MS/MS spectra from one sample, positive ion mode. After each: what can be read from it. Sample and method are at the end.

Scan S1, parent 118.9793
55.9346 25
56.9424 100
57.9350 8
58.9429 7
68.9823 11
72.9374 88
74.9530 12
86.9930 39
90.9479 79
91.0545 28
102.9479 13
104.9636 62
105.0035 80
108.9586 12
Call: Reads as iron adduct ion (FeC2H7O2+). Estimated probability 0.97. Retention 591 s.

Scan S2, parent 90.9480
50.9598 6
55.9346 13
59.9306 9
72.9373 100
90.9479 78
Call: Likely inorganic or metal-containing ion. A better scan would help confirm this. Estimated probability 0.78. Retention 592 s.

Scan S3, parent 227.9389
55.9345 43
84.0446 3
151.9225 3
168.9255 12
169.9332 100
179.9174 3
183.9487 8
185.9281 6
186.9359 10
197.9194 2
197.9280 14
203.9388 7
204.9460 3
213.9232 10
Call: Likely inorganic or metal-containing ion. Estimated probability 0.80. Retention 590 s.

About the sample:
Organism or sample type: Mus musculus
Instrument: Orbitrap ID-X
Preparation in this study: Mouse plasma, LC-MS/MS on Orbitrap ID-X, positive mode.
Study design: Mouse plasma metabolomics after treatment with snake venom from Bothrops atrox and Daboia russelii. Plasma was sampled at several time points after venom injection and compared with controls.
Sample metadata: method: positive mode, Orbitrap ID-X; material: plasma
Dataset: Snake Metabolomics bothrops Daboia
